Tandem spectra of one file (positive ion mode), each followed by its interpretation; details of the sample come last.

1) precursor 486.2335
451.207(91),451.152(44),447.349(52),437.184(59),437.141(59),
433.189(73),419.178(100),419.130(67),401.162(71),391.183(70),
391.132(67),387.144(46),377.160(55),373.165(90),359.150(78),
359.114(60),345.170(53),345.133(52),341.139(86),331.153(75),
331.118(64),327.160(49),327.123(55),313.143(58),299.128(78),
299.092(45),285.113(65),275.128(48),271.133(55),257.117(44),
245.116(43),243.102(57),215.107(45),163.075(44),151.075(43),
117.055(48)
Ion formula C23H36NO10+; adduct and structure open. Retention time: 408 s.

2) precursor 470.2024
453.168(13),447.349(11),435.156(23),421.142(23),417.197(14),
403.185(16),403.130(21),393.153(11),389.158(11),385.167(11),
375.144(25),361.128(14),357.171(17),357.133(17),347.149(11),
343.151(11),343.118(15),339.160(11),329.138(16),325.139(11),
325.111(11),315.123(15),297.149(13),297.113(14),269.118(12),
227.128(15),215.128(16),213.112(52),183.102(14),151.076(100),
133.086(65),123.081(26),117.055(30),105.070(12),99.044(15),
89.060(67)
C22H32NO10+; most likely C22H28O10 as [M+NH4]+. No structure assigned. A better scan would help confirm this. (p = 0.91). Retention time: 408 s.
Fragment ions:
- 89.060 C4H9O2+
- 99.044 C5H7O2+
- 105.070 C8H9+
- 117.055 C5H9O3+
- 123.081 C8H11O+
- 133.086 C6H13O3+
- 151.076 C9H11O2+
- 183.102 C10H15O3+
- 213.112 C11H17O4+
- 215.128 C11H19O4+
- 227.128 C12H19O4+
- 297.149 C19H21O3+
- 329.138 C19H21O5+
- 339.160 C21H23O4+
- 343.118 C19H19O6+
- 347.149 C19H23O6+
- 357.171 C21H25O5+
- 361.128 C19H21O7+
- 375.144 C20H23O7+
- 403.185 C18H29NO9+•

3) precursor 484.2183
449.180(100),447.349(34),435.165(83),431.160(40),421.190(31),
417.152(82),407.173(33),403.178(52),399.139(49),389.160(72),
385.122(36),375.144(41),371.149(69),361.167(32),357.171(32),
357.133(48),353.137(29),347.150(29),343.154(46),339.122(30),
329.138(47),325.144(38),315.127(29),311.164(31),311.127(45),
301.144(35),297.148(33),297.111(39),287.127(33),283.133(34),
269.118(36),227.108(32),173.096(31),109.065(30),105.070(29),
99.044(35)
C23H34NO10+; most likely C23H30O10 as [M+NH4]+. No structure assigned. Retention time: 409 s.

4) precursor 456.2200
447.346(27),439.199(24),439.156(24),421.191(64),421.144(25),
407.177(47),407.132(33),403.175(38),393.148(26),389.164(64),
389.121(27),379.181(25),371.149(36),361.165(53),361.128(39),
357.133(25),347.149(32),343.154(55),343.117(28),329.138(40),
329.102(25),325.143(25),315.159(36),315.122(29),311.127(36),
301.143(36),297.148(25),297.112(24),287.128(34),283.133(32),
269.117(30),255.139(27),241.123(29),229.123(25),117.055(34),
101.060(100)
Low-mass fragments fit 117.055 C5H9O3+, 101.060 C5H9O2+. Formula: undetermined. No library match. Retention time: 410 s.

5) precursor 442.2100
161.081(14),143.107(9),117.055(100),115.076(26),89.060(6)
Low-mass fragments fit 161.081 C7H13O4+, 143.107 C8H15O2+, 117.055 C5H9O3+, 115.076 C6H11O2+, 89.060 C4H9O2+. Formula: undetermined. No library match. Retention time: 410 s.

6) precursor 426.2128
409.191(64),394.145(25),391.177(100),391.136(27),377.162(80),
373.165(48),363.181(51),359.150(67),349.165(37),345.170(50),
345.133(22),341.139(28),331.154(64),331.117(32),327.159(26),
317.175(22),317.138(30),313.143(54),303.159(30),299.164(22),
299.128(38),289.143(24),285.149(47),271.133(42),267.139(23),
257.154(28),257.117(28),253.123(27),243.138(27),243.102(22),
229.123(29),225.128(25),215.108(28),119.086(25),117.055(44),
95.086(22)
C21H32NO8+; most likely C21H28O8 as [M+NH4]+. No structure assigned. (p = 0.96). Retention time: 412 s.
Fragment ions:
- 95.086 C7H11+
- 117.055 C5H9O3+
- 119.086 C9H11+
- 215.108 C14H15O2+
- 225.128 C16H17O+
- 229.123 C15H17O2+
- 243.138 C16H19O2+
- 257.154 C17H21O2+
- 267.139 C18H19O2+
- 285.149 C18H21O3+
- 289.143 C17H21O4+
- 299.128 C18H19O4+
- 299.164 C19H23O3+
- 303.159 C18H23O4+
- 313.143 C19H21O4+
- 317.138 C18H21O5+
- 317.175 C19H25O4+
- 327.159 C20H23O4+
- 331.117 C18H19O6+
- 331.154 C19H23O5+
- 341.139 C20H21O5+
- 345.133 C19H21O6+
- 345.170 C20H25O5+
- 349.165 C19H25O6+
- 359.150 C20H23O6+
- 363.181 C20H27O6+
- 373.165 C21H25O6+

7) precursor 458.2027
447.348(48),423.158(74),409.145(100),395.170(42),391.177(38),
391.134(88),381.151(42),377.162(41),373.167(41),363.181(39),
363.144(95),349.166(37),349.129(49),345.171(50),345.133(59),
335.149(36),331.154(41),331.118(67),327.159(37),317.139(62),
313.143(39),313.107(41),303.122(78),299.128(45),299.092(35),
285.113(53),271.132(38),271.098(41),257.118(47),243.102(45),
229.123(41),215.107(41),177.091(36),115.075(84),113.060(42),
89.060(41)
C21H32NO10+; most likely C21H28O10 as [M+NH4]+. No structure assigned. (p = 0.93). Retention time: 417 s.
Fragment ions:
- 89.060 C4H9O2+
- 113.060 C6H9O2+
- 115.075 C6H11O2+
- 177.091 C11H13O2+
- 215.107 C14H15O2+
- 229.123 C15H17O2+
- 243.102 C15H15O3+
- 299.128 C18H19O4+
- 313.107 C18H17O5+
- 313.143 C19H21O4+
- 317.139 C18H21O5+
- 327.159 C20H23O4+
- 331.118 C18H19O6+
- 331.154 C19H23O5+
- 335.149 C18H23O6+
- 345.133 C19H21O6+
- 345.171 C20H25O5+
- 349.129 C18H21O7+
- 363.144 C19H23O7+
- 363.181 C20H27O6+
- 395.170 C20H27O8+

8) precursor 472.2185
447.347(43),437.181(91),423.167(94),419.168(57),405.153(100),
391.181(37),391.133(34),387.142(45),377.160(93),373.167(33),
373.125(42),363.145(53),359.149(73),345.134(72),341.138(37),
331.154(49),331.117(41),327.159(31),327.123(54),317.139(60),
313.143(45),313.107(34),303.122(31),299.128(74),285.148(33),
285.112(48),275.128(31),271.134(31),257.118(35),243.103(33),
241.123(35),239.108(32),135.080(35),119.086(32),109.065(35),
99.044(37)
Ion formula C22H34NO10+; adduct and structure open. (p = 0.99). Retention time: 418 s.
Fragment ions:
- 99.044 C5H7O2+
- 109.065 C7H9O+
- 119.086 C9H11+
- 135.080 C9H11O+
- 241.123 C16H17O2+
- 243.103 C15H15O3+
- 257.118 C16H17O3+
- 275.128 C16H19O4+
- 313.143 C19H21O4+
- 327.123 C19H19O5+
- 327.159 C20H23O4+
- 331.154 C19H23O5+
- 341.138 C20H21O5+
- 345.134 C19H21O6+
- 359.149 C20H23O6+
- 363.145 C19H23O7+
- 377.160 C20H25O7+
- 423.167 C21H27O9+
- 437.181 C22H29O9+

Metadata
Source given for the study: environmental samples
Acquired on: Q Exactive
Sample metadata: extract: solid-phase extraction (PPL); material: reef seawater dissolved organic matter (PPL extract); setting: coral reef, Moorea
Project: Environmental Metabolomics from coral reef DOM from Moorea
